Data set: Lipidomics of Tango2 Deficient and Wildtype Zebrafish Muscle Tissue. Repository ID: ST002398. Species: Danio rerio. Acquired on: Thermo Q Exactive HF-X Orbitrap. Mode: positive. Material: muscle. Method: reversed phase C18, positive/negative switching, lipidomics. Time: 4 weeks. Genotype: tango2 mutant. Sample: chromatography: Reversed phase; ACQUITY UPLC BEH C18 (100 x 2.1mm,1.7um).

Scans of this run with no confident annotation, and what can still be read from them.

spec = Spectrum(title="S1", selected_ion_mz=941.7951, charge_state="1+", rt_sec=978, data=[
    (68.0906,18),
    (69.0706,22,"C5H9+"),
    (71.0862,46,"C5H11+"),
    (81.0705,58,"C6H9+"),
    (83.0860,20,"C6H11+"),
    (85.1021,30,"C6H13+"),
    (93.0706,28,"C7H9+"),
    (95.0862,45,"C7H11+"),
    (97.1016,22,"C7H13+"),
    (107.0860,21,"C8H11+"),
    (109.1017,29,"C8H13+"),
    (135.1169,36,"C10H15+"),
    (183.9476,21),
    (261.2212,100),
    (317.2505,21),
    (333.2786,23),
    (663.6287,32),
    (701.6252,20,"C44H86KO3+")
])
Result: The ion is C58H110KO6+. Class: Glycerolipids. Another ion of the same compound would help confirm this.

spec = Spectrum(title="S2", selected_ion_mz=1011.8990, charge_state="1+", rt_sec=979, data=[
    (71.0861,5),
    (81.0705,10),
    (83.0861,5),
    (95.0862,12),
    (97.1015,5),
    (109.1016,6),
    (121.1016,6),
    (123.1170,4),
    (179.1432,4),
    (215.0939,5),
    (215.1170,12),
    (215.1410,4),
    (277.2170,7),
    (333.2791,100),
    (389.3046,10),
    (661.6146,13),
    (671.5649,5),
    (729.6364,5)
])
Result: Small ions: 121.1016 C9H13+, 109.1016 C8H13+, 95.0862 C7H11+, 81.0705 C6H9+.

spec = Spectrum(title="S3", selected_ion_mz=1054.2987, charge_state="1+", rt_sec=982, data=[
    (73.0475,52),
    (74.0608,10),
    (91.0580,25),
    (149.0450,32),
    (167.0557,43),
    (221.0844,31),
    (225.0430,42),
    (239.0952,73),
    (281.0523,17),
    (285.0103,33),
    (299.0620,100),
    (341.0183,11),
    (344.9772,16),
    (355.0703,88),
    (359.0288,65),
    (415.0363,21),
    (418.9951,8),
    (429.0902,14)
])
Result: Small ions: 149.0450 C5H9O5+, 74.0608 C3H8NO+.

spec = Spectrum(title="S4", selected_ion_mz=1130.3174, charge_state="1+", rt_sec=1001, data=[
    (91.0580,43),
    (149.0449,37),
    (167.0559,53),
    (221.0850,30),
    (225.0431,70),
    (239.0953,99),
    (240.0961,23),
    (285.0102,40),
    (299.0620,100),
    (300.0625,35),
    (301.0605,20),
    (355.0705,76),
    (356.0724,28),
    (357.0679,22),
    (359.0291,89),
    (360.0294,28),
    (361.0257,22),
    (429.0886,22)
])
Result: Small ions: 149.0449 C5H9O5+.

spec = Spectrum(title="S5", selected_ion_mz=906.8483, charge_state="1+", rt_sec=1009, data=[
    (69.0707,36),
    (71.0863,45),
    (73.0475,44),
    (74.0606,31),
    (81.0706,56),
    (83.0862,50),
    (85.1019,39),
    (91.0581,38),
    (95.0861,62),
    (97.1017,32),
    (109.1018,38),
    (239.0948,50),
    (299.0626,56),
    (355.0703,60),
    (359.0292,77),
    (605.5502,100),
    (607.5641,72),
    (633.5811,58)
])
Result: The ion is C57H112NO6+.

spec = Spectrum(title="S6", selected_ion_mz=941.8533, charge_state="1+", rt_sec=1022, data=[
    (67.0549,2,"C5H7+"),
    (69.0704,3,"C5H9+"),
    (71.0863,8,"C5H11+"),
    (81.0706,5,"C6H9+"),
    (83.0863,4,"C6H11+"),
    (85.1017,5,"C6H13+"),
    (95.0862,7,"C7H11+"),
    (97.1018,4,"C7H13+"),
    (109.1016,5,"C8H13+"),
    (123.1175,3,"C9H15+"),
    (573.4883,2,"C35H66NaO4+"),
    (579.5313,4),
    (601.5179,6,"C37H70NaO4+"),
    (635.5940,5),
    (657.5779,6),
    (663.6288,6,"C41H84NaO4+"),
    (685.6128,7,"C43H82NaO4+"),
    (941.8526,100,"C59H114NaO6+ (precursor)")
])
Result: Ion formula probably C59H114NaO6+.

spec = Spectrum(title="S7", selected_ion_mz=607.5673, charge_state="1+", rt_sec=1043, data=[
    (57.0706,71,"C4H9+"),
    (67.0549,14,"C5H7+"),
    (69.0706,18,"C5H9+"),
    (71.0862,59,"C5H11+"),
    (81.0705,29,"C6H9+"),
    (83.0862,25,"C6H11+"),
    (85.1018,35,"C6H13+"),
    (95.0861,45,"C7H11+"),
    (97.1016,21,"C7H13+"),
    (109.1017,26,"C8H13+"),
    (111.1172,12,"C8H15+"),
    (123.1173,15,"C9H15+"),
    (215.0803,11),
    (383.1402,27),
    (439.2036,58),
    (495.2665,100),
    (551.3294,21),
    (607.5659,74,"C39H75O4+ (precursor)")
])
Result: Ion formula probably C39H75O4+. This spectrum alone may not be enough to confirm it.

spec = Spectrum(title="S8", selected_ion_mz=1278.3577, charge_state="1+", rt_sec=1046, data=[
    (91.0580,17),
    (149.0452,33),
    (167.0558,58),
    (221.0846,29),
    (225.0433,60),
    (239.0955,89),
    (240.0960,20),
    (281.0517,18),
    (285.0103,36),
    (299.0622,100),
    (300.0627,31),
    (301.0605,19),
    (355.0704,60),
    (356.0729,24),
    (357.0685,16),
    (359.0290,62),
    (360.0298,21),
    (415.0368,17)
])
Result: Small ions: 149.0452 C5H9O5+.

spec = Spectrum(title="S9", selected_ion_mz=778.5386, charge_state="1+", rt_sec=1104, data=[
    (86.0971,7,"C5H12N+"),
    (124.9999,3),
    (184.0736,100)
])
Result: Ion formula probably C42H78NNaO8P+. Class: Glycerophospholipids. Another ion of the same compound would help confirm this.

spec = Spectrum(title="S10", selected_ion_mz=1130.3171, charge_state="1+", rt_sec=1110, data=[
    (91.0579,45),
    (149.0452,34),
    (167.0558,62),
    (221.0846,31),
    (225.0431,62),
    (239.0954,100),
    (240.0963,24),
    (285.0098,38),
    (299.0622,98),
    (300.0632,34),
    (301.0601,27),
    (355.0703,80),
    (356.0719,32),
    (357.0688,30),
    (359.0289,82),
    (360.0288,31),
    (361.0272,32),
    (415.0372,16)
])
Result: Small ions: 149.0452 C5H9O5+.

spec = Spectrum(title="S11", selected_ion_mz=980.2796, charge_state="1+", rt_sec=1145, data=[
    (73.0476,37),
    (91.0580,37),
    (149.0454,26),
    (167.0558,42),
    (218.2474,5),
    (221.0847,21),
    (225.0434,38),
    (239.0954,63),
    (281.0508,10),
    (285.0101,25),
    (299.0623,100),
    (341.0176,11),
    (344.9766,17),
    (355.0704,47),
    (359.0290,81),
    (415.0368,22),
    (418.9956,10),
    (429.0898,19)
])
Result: Likely siloxane background ion.

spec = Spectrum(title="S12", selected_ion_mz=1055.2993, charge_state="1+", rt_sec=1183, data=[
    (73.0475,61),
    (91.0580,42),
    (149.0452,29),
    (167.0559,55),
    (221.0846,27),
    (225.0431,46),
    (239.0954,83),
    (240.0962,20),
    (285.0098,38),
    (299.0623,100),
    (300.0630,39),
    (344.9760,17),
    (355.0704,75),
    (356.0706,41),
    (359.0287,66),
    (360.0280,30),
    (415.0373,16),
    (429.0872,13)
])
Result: Likely siloxane background ion.

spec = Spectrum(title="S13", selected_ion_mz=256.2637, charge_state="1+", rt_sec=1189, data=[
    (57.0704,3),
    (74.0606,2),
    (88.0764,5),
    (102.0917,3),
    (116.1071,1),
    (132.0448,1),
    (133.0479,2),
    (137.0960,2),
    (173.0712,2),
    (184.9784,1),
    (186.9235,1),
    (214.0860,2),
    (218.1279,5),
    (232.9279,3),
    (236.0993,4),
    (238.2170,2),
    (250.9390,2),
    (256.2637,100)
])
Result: The ion is C16H34NO+.
